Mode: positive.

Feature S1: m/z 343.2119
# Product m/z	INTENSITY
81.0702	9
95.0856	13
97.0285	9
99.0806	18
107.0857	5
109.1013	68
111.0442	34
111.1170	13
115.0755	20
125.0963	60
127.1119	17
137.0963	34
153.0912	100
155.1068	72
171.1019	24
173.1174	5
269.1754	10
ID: Ion C18H31O6+, likely [M+H]+ of C18H30O6; structure open. Confidence 0.72. It comes off at 498 s.
Peak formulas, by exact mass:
  269.1754 = C15H25O4+ (loss of C3H6O2)
  173.1174 = C9H17O3+
  171.1019 = C9H15O3+
  155.1068 = C9H15O2+
  153.0912 = C9H13O2+
  137.0963 = C9H13O+
  127.1119 = C8H15O+
  125.0963 = C8H13O+
  115.0755 = C6H11O2+
  111.1170 = C8H15+
  111.0442 = C6H7O2+
  109.1013 = C8H13+
  107.0857 = C8H11+
  99.0806 = C6H11O+
  97.0285 = C5H5O2+
  95.0856 = C7H11+
  81.0702 = C6H9+

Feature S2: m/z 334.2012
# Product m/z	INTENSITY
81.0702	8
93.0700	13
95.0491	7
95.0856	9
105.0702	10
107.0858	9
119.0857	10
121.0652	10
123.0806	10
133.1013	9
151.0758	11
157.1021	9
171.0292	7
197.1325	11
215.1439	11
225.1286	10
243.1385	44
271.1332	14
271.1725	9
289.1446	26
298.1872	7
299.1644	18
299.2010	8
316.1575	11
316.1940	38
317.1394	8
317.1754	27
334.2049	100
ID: Mass differences fit NH3 to 317.1754, H2O + NH3 to 299.1644, C3H9NO2 to 243.1385. Low-mass fragments fit 151.0758 C9H11O2+, 133.1013 C10H13+, 123.0806 C8H11O+, 121.0652 C8H9O+, 119.0857 C9H11+, 107.0858 C8H11+, 105.0702 C8H9+, 95.0856 C7H11+, 95.0491 C6H7O+, 93.0700 C7H9+, 81.0702 C6H9+. It comes off at 479 s.

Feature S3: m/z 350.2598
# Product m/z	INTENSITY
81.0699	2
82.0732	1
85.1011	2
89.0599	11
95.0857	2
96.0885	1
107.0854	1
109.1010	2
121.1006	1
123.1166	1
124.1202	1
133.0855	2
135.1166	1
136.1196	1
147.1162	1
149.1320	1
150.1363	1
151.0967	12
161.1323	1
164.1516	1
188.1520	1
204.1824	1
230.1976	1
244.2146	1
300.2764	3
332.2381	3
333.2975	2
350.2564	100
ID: Low-mass fragments fit 161.1323 C12H17+, 135.1166 C10H15+, 123.1166 C9H15+, 109.1010 C8H13+, 107.0854 C8H11+, 95.0857 C7H11+, 89.0599 C4H9O2+, 85.1011 C6H13+, 81.0699 C6H9+. Often a marker: 89.0599 (polyethylene glycol unit); isomers are possible. It comes off at 676 s.

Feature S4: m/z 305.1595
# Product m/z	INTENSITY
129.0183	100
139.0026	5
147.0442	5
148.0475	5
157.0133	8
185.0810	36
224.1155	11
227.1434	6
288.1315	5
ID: [M+H]+ of C14H24O7; a weak lead is 5-butoxy-3-butoxycarbonyl-3-hydroxy-5-oxopentanoic acid, CCCCOC(=O)CC(O)(CC(=O)O)C(=O)OCCCC or something close to it. Class: Carboxylic acids and derivatives. Confidence 0.52. It comes off at 541 s.
Ranked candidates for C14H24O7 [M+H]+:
  0.29 5-butoxy-3-butoxycarbonyl-3-hydroxy-5-oxopentanoic acid, CCCCOC(=O)CC(O)(CC(=O)O)C(=O)OCCCC
  0.22 1,3-Dibutyl citrate, CCCCOC(=O)CC(O)(CC(=O)OCCCC)C(=O)O
  0.03 CCCCOC(=O)CC(O)(CC(=O)OCC)C(=O)OCC
  0.46 other
Peak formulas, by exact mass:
  185.0810 = C9H13O4+
  157.0133 = C6H5O5+
  147.0442 = C9H7O2+
  129.0183 = C5H5O4+

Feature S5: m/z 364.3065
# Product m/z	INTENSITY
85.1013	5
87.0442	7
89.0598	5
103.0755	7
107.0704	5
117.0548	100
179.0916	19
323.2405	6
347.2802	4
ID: [M+NH4]+ of C19H38O5; a weak lead is methyl 2-[2-(2-dodecoxyethoxy)ethoxy]acetate, CCCCCCCCCCCCOCCOCCOCC(=O)OC or something close to it. Confidence 0.55. It comes off at 676 s.
Ranked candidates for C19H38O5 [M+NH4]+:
  0.55 methyl 2-[2-(2-dodecoxyethoxy)ethoxy]acetate, CCCCCCCCCCCCOCCOCCOCC(=O)OC
  0.45 other
Peak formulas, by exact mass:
  347.2802 = C19H39O5+ (loss of NH3)
  179.0916 = C7H15O5+
  117.0548 = C5H9O3+
  107.0704 = C4H11O3+
  103.0755 = C5H11O2+
  87.0442 = C4H7O2+
  85.1013 = C6H13+

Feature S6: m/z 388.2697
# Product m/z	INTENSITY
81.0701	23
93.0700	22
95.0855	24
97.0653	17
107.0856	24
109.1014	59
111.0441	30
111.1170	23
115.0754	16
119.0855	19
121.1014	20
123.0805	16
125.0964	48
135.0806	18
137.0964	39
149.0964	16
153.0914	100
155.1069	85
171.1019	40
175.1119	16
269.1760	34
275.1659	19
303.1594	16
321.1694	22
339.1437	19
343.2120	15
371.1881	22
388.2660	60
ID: Mass differences fit C2H7N to 343.2120. Ranked ion formulas (unconfirmed): C20H38NO6+ (84% of fragment height). Under C20H38NO6+: peaks explained: 343.2120 C18H31O6+, 269.1760 C15H25O4+, 175.1119 C12H15O+, 171.1019 C9H15O3+, 155.1069 C9H15O2+, 153.0914 C9H13O2+, 149.0964 C10H13O+, 137.0964 C9H13O+, 135.0806 C9H11O+, 125.0964 C8H13O+, 123.0805 C8H11O+, 121.1014 C9H13+, 119.0855 C9H11+, 115.0754 C6H11O2+, 111.1170 C8H15+, 111.0441 C6H7O2+, 109.1014 C8H13+, 107.0856 C8H11+, 97.0653 C6H9O+, 95.0855 C7H11+, 93.0700 C7H9+, 81.0701 C6H9+. It comes off at 498 s.

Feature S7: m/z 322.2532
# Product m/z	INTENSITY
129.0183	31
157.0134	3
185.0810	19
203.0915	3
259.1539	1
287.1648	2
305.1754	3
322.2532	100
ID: Unassigned. It comes off at 539 s.

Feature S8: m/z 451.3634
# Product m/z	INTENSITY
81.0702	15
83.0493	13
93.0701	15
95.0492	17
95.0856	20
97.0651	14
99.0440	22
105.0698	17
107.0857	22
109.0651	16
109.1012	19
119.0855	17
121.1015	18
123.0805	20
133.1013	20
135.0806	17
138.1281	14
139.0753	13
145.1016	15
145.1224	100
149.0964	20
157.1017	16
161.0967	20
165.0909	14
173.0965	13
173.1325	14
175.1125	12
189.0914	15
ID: Best ion formula, uncertain: C24H51O7+. A better scan would help confirm this. Confidence 0.79. It comes off at 500 s.
Peak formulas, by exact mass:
  175.1125 = C12H15O+
  173.1325 = C13H17+
  173.0965 = C12H13O+
  165.0909 = C10H13O2+
  161.0967 = C11H13O+
  157.1017 = C12H13+
  149.0964 = C10H13O+
  145.1224 = C8H17O2+
  145.1016 = C11H13+
  139.0753 = C8H11O2+
  135.0806 = C9H11O+
  133.1013 = C10H13+
  123.0805 = C8H11O+
  121.1015 = C9H13+
  119.0855 = C9H11+
  109.1012 = C8H13+
  109.0651 = C7H9O+
  107.0857 = C8H11+
  105.0698 = C8H9+
  99.0440 = C5H7O2+
  97.0651 = C6H9O+
  95.0856 = C7H11+
  95.0492 = C6H7O+
  93.0701 = C7H9+
  83.0493 = C5H7O+
  81.0702 = C6H9+

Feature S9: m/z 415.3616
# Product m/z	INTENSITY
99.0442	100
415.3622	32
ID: Probably CAR 17:0, C24H48NO4, as [M]+. The selected precursor is its M+1 isotope peak. Confidence 0.75. It comes off at 632 s.

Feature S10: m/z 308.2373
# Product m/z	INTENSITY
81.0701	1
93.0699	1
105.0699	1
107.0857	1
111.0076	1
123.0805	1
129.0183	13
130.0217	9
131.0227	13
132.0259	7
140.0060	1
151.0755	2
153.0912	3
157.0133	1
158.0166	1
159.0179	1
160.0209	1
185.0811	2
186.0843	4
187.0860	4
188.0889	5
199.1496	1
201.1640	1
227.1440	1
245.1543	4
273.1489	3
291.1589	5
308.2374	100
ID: Low-mass fragments fit 107.0857 C8H11+, 93.0699 C7H9+, 81.0701 C6H9+. It comes off at 522 s.

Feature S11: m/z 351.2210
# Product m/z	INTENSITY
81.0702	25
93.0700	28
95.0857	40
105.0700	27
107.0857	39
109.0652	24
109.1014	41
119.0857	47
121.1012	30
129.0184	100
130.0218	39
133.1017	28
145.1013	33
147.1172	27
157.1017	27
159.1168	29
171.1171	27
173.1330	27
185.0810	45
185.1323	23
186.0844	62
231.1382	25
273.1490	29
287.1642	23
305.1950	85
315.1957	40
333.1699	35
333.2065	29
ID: Best ion formula, uncertain: C16H32NO7+. The selected precursor is its M+1 isotope peak. Confidence 0.68. It comes off at 522 s.

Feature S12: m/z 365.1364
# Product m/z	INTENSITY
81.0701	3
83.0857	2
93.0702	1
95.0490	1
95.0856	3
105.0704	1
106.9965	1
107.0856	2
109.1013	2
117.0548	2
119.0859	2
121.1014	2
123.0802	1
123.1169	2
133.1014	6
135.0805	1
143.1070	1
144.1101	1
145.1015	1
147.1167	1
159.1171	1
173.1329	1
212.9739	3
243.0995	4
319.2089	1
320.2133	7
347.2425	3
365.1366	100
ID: Ion C20H22NaO5+, likely [M+Na]+ of C20H22O5; structure open. Confidence 0.91. It comes off at 632 s.
Peak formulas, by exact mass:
  365.1366 = precursor
  243.0995 = C13H16NaO3+
  173.1329 = C13H17+
  159.1171 = C12H15+
  147.1167 = C11H15+
  145.1015 = C11H13+
  143.1070 = C8H15O2+
  135.0805 = C9H11O+
  133.1014 = C10H13+
  123.1169 = C9H15+
  123.0802 = C8H11O+
  121.1014 = C9H13+
  119.0859 = C9H11+
  117.0548 = C5H9O3+
  109.1013 = C8H13+
  107.0856 = C8H11+
  105.0704 = C8H9+
  95.0856 = C7H11+
  95.0490 = C6H7O+
  93.0702 = C7H9+
  83.0857 = C6H11+
  81.0701 = C6H9+

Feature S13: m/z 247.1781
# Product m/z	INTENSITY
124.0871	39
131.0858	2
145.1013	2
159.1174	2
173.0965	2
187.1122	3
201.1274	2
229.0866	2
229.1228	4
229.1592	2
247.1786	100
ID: Ion formula C13H24N2NaO+; adduct and structure open. Another ion of the same compound would help confirm this. It comes off at 515 s.

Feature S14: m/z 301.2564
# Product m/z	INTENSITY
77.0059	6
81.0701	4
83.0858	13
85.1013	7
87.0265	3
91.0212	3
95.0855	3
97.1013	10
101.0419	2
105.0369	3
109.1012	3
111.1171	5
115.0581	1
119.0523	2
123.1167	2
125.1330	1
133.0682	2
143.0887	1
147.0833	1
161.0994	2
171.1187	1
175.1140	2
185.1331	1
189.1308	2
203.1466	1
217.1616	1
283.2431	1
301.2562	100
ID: Ion C18H37OS+, likely [M+H]+ of C18H36OS; structure open. Confidence 0.76. It comes off at 675 s.
Peak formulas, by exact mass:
  301.2562 = precursor
  217.1616 = C12H25OS+ (loss of C6H12)
  203.1466 = C11H23OS+ (loss of C7H14)
  189.1308 = C10H21OS+
  161.0994 = C8H17OS+
  147.0833 = C7H15OS+
  143.0887 = C8H15S+
  133.0682 = C6H13OS+
  125.1330 = C9H17+
  123.1167 = C9H15+
  119.0523 = C5H11OS+
  115.0581 = C6H11S+
  111.1171 = C8H15+
  109.1012 = C8H13+
  105.0369 = C4H9OS+
  101.0419 = C5H9S+
  97.1013 = C7H13+
  95.0855 = C7H11+
  91.0212 = C3H7OS+
  87.0265 = C4H7S+
  85.1013 = C6H13+
  83.0858 = C6H11+
  81.0701 = C6H9+
  77.0059 = C2H5OS+

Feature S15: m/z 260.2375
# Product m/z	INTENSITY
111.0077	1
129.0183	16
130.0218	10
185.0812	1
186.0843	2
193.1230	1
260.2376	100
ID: Unassigned. It comes off at 527 s.

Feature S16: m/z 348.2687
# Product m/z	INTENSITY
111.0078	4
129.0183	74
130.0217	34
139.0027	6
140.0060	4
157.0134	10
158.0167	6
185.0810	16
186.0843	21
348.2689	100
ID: Low-mass fragments fit 129.0183 C5H5O4+. It comes off at 580 s.

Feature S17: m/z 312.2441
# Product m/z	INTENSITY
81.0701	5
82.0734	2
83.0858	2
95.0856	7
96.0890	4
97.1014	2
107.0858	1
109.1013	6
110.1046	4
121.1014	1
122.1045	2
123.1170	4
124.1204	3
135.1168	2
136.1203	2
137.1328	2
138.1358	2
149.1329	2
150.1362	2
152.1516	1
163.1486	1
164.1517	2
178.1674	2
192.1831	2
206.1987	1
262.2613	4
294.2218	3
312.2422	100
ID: Low-mass fragments fit 163.1486 C12H19+, 149.1329 C11H17+, 137.1328 C10H17+, 135.1168 C10H15+, 123.1170 C9H15+, 121.1014 C9H13+, 109.1013 C8H13+, 107.0858 C8H11+, 97.1014 C7H13+, 95.0856 C7H11+, 83.0858 C6H11+, 81.0701 C6H9+. Ranked ion formulas (unconfirmed): C20H30N3+ (48% of fragment height). It comes off at 657 s.

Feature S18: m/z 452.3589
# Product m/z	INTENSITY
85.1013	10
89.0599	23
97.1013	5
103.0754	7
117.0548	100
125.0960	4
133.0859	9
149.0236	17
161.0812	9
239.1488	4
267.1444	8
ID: [M+NH4]+ of C23H46O7; a weak lead is CCCCCCCCCCCCOCCOCCOCCOCCOCC(=O)OC or something close to it. Class: Carboxylic acids and derivatives. Confidence 0.60. It comes off at 673 s.
Ranked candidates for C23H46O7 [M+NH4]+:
  0.60 CCCCCCCCCCCCOCCOCCOCCOCCOCC(=O)OC
  0.40 other
Peak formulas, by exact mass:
  267.1444 = C11H23O7+
  239.1488 = C10H23O6+
  161.0812 = C7H13O4+
  133.0859 = C6H13O3+
  125.0960 = C8H13O+
  117.0548 = C5H9O3+
  103.0754 = C5H11O2+
  97.1013 = C7H13+
  89.0599 = C4H9O2+
  85.1013 = C6H13+

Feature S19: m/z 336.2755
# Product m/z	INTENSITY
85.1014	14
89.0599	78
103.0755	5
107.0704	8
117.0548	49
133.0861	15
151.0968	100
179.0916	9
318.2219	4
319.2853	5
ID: Ranked ion formulas (unconfirmed): C17H38NO5+ (85% of fragment height). Under C17H38NO5+: main product ions: 179.0916 C7H15O5+, 151.0968 C6H15O4+, 117.0548 C5H9O3+, 107.0704 C4H11O3+, 103.0755 C5H11O2+, 85.1014 C6H13+. It comes off at 655 s.

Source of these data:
Source given for the study: environmental samples
Acquired on: Q Exactive
Study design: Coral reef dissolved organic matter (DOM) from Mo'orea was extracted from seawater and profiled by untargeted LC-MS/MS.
Method: Q Exactive LC-MS/MS, PPL extract
Setting: coral reef, Mo'orea
Material: seawater DOM (PPL extract)
Project: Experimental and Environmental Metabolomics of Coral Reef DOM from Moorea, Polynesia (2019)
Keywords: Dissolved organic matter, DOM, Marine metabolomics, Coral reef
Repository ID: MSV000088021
